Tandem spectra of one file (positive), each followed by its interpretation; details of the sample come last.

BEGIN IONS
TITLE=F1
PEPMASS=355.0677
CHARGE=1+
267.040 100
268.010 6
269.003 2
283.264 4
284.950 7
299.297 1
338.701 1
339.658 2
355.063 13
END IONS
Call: Reads as siloxane background ion. A better scan would help confirm this. Confidence 0.93. tR 61.6 min.

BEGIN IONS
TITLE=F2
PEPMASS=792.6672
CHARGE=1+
95.085 2
184.073 1
250.252 12 C17H32N+
252.268 2
262.252 100 C18H32N+
264.268 14 C18H34N+
280.263 12 C18H34NO+
282.278 2
368.388 2
614.622 2
END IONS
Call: A weak lead: HexCer 42:2;O2, C48H91NO8, [M+H-H2O]+. Confidence 0.61. tR 61.6 min.

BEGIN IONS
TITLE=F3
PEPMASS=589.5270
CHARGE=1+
95.086 7 C7H11+
97.101 3
109.101 9 C8H13+
121.100 3
263.236 19 C18H31O+
266.283 100 C18H36N+
267.286 18
274.178 3
294.301 3
335.796 3
END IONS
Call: Best ion formula, uncertain: C37H69N2O3+. Another ion of the same compound would help confirm this. Confidence 0.73. tR 61.8 min.

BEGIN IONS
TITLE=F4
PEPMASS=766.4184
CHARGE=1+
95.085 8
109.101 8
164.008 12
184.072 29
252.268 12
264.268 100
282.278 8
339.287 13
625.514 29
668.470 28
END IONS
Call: By mass alone: 109.101 C8H13+, 95.085 C7H11+. tR 62.0 min.

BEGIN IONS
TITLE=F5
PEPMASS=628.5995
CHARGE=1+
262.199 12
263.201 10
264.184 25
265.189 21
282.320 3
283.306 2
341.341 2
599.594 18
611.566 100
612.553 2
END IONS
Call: Composition C42H78NO2+; not identified further. A better scan would help confirm this. tR 62.0 min.

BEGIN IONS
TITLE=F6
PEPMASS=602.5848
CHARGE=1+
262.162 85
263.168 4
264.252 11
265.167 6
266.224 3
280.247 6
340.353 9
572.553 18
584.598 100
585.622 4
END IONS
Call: Composition C40H76NO2+; not identified further. A better scan would help confirm this. Some main peaks are unassigned, so the spectrum may be mixed. tR 62.1 min.

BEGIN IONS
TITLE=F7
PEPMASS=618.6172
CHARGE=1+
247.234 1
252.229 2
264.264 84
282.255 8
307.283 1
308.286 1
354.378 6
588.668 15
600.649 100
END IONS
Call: Reads as inorganic or metal-containing ion. Confidence 0.80. tR 62.3 min.

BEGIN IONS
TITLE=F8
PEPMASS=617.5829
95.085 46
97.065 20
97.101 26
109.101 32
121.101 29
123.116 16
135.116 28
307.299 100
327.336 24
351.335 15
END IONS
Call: Tentative formulas, best first: C41H77O3+ (score 0.89, explains 75%). Top candidate: [M+H]+ of C41H76O3. Under C41H77O3+: fragments: 307.299 C21H39O+, 135.116 C10H15+, 123.116 C9H15+, 121.101 C9H13+, 109.101 C8H13+, 97.101 C7H13+, 97.065 C6H9O+, 95.085 C7H11+. tR 62.3 min.

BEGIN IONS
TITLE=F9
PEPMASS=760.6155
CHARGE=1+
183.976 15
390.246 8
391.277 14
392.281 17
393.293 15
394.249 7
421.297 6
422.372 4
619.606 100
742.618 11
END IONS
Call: Best ion formula, uncertain: C43H87NO7P+. tR 62.5 min.

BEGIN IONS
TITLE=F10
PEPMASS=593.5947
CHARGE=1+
309.326 28 C20H41N2+
310.310 100 C20H40NO+
311.313 2
327.336 48 C20H43N2O+
593.597 2 precursor
END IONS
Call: [M+H]+ of C38H76N2O2; probably CCCCCCCCCCCCCCCCCC(=O)NCCNC(=O)CCCCCCCCCCCCCCCCC or a near isomer. Confidence 0.75. tR 62.5 min.
Chance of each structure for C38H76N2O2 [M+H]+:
- CCCCCCCCCCCCCCCCCC(=O)NCCNC(=O)CCCCCCCCCCCCCCCCC 0.75
- not listed 0.25

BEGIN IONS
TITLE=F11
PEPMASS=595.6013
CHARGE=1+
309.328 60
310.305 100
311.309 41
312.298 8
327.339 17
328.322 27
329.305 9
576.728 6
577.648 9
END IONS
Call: Best ion formula, uncertain: C38H77N2O2+. What was isolated is the M+2 isotope of that ion. tR 62.7 min.

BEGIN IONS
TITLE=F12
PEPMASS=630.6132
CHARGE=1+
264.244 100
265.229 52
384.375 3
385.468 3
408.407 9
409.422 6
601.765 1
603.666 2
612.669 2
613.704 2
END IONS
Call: Best ion formula, uncertain: C42H80NO2+. A better scan would help confirm this. Confidence 0.70. tR 62.8 min.

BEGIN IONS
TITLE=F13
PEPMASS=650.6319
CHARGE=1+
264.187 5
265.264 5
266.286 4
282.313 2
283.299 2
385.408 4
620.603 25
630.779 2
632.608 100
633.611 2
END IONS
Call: Best ion formula, uncertain: C42H82NO3+. What was isolated is the M+2 isotope of that ion. Confidence 0.67. tR 62.8 min.

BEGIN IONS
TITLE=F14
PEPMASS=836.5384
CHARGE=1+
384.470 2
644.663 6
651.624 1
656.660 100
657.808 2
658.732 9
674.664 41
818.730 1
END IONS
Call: Best ion formula, uncertain: C46H79NO10P+. A better scan would help confirm this. Some main peaks are unassigned, so the spectrum may be mixed. tR 62.9 min.

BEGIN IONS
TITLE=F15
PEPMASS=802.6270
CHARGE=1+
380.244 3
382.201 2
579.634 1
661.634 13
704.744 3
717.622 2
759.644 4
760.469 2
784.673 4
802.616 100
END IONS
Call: Best ion formula, uncertain: C45H89NO8P+. A better scan would help confirm this. tR 63.1 min.

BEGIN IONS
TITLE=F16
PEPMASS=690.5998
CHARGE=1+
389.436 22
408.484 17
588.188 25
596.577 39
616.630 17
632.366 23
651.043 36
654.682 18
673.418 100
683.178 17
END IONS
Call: Composition C43H80NO5+; not identified further. A better scan would help confirm this. tR 63.1 min.

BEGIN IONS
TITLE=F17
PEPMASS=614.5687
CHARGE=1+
151.894 6
264.268 100 C18H34N+
307.250 6
315.182 6
361.045 6
382.336 6
422.187 17
429.372 6
465.853 6
584.638 6
END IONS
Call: Best ion formula, uncertain: C37H76NO5+. Confidence 0.65. tR 63.1 min.

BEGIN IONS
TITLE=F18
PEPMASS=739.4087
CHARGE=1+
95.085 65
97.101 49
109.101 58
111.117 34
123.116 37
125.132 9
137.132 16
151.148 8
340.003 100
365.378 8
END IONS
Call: By mass alone: 151.148 C11H19+, 137.132 C10H17+, 125.132 C9H17+, 123.116 C9H15+, 111.117 C8H15+, 109.101 C8H13+, 97.101 C7H13+, 95.085 C7H11+. tR 63.2 min.

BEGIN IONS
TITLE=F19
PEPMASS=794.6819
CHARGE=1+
264.221 51
368.438 2
444.327 1
602.665 4
614.606 100 C38H80NO4+
616.659 12
632.645 36
633.342 1
END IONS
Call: A weak lead: HexCer 42:1;O2, C48H93NO8, [M+H-H2O]+. Confidence 0.62. tR 63.2 min.

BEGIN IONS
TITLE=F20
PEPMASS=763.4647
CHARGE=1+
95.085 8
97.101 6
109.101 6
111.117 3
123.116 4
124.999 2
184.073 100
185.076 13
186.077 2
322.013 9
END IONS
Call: By mass alone: 109.101 C8H13+, 97.101 C7H13+, 95.085 C7H11+. tR 63.2 min.

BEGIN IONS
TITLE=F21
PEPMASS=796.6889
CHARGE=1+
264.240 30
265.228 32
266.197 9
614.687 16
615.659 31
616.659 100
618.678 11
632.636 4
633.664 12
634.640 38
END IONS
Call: Best ion formula, uncertain: C48H92NO7+. What was isolated is the M+2 isotope of that ion. tR 63.3 min.

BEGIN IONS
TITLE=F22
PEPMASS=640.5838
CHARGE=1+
264.268 100 C18H34N+
268.261 3
283.266 5
284.296 5 C18H38NO+
292.300 7 C20H38N+
395.096 4
446.529 3
557.430 3
562.664 3
622.613 25
END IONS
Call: Best ion formula, uncertain: C39H78NO5+. A better scan would help confirm this. Confidence 0.88. tR 63.3 min.

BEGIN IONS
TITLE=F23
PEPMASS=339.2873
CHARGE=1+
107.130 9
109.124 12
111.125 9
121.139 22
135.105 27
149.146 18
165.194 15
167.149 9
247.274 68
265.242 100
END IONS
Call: Composition C21H39O3+; not identified further. A better scan would help confirm this. Some main peaks are unassigned, so the spectrum may be mixed. tR 63.5 min.

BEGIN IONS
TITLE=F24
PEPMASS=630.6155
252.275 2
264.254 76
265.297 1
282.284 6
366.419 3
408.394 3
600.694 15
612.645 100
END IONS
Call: Composition C42H80NO2+; not identified further. A better scan would help confirm this. Some main peaks are unassigned, so the spectrum may be mixed. tR 63.6 min.

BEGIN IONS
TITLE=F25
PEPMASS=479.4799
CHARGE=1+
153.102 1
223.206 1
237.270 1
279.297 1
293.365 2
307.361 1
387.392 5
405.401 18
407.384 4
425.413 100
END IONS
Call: Best ion formula, uncertain: C32H63O2+. A better scan would help confirm this. Some main peaks are unassigned, so the spectrum may be mixed. tR 63.7 min.

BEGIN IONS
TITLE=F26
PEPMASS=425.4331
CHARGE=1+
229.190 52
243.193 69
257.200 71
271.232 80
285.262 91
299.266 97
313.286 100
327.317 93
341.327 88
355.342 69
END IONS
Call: Best ion formula, uncertain: C28H57O2+. Some main peaks are unassigned, so the spectrum may be mixed. tR 63.7 min.

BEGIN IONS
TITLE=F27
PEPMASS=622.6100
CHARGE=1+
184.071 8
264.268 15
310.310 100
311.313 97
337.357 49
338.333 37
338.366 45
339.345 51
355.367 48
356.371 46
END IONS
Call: Likely the lipid Cer 40:1;O2 (C40H79NO3, [M+H]+). Some main peaks are unassigned, so the spectrum may be mixed. tR 63.7 min.

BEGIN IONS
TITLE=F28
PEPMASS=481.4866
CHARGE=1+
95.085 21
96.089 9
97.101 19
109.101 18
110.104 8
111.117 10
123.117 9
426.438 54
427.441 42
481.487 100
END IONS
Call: By mass alone: 123.117 C9H15+, 111.117 C8H15+, 109.101 C8H13+, 97.101 C7H13+, 95.085 C7H11+. tR 63.8 min.

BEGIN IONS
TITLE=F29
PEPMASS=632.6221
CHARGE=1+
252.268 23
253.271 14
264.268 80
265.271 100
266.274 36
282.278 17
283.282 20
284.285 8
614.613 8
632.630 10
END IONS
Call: Best ion formula, uncertain: C42H80NO2+. What was isolated is the M+2 isotope of that ion. tR 63.8 min.

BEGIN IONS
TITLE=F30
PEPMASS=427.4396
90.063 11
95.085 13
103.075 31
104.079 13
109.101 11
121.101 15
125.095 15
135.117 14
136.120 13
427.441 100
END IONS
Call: By mass alone: 135.117 C10H15+, 121.101 C9H13+, 109.101 C8H13+, 95.085 C7H11+. tR 63.8 min.

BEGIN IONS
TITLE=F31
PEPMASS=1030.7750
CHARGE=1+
91.054 17 C7H7+
95.085 25 C7H11+
109.101 16 C8H13+
119.085 14 C9H11+
131.085 18 C10H11+
282.279 90 C18H36NO+
310.310 63 C20H40NO+
623.502 71
651.534 100
652.538 17
END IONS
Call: Best ion formula, uncertain: C61H109NO9P+. A better scan would help confirm this. Confidence 0.65. tR 64.2 min.
Chance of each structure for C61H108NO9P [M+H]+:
- CCC=CCC=CCC=CCCCCCCCCCC(=O)OCC(COP(=O)(O)OCCNC(=O)CCCCCCCCCCCCCCC)OC(=O)CCCCCCCCCC=CCC=CCC=CCC 0.06
- CCC=CCC=CCC=CCC=CCC=CCC=CCCCCCCCCCCCCCCCCC(=O)OCC(COP(=O)(O)OCCNC(=O)CCCCCCCCCCCCCCC)OC(=O)CCC 0.03
- CCC=CCC=CCC=CCCCCCCCCCC(=O)OC(COC(=O)CCCCCCC=CCC=CCC=CCCCCC)COP(=O)(O)OCCNC(=O)CCCCCCCCCCCCCCC 0.03
- not listed 0.88

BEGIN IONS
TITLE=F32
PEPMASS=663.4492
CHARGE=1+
265.266 4
282.338 3
397.383 8 C29H49+
505.274 3
551.362 21 C35H52O3P+
557.334 4
607.427 100 C39H60O3P+ (C3H4O lost)
608.242 4
609.059 5
645.741 6
END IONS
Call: Likely Tris(2,4-di-tert-butylphenyl)phosphate, CC(C)(C)c1ccc(OP(=O)(Oc2ccc(C(C)(C)C)cc2C(C)(C)C)Oc2ccc(C(C)(C)C)cc2C(C)(C)C)c(C(C)(C)C)c1 (C42H63O4P, [M+H]+). A better scan would help confirm this. Confidence 0.74. tR 64.2 min.
Chance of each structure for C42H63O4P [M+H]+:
- Tris(2,4-di-tert-butylphenyl)phosphate, CC(C)(C)c1ccc(OP(=O)(Oc2ccc(C(C)(C)C)cc2C(C)(C)C)Oc2ccc(C(C)(C)C)cc2C(C)(C)C)c(C(C)(C)C)c1 0.74
- tris(3,5-ditert-butylphenyl) phosphate, CC(C)(C)c1cc(OP(=O)(Oc2cc(C(C)(C)C)cc(C(C)(C)C)c2)Oc2cc(C(C)(C)C)cc(C(C)(C)C)c2)cc(C(C)(C)C)c1 0.04
- not listed 0.22

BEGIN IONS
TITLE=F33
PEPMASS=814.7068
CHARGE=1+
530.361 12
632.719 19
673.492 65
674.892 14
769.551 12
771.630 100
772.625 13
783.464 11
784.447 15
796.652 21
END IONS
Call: Best ion formula, uncertain: C48H96NO8+. A better scan would help confirm this. tR 64.2 min.

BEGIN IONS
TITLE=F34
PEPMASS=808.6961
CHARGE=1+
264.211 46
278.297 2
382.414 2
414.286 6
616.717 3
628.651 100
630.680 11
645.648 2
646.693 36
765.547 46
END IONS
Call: Composition C49H94NO7+; not identified further. A better scan would help confirm this. tR 64.3 min.

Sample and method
Sample origin: Mus musculus
Instrument: LTQ Orbitrap Velos
Preparation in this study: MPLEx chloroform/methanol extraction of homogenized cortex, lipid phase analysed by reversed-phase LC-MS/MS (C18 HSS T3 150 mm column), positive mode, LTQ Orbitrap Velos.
Sample: treatment: mock (PBS); material: brain cortex; extract: MPLEx chloroform/methanol, lipid phase; method: LC-MS/MS lipidomics, positive mode, C18 150 mm; strain: C57BL/6J; time: 6 days
Title: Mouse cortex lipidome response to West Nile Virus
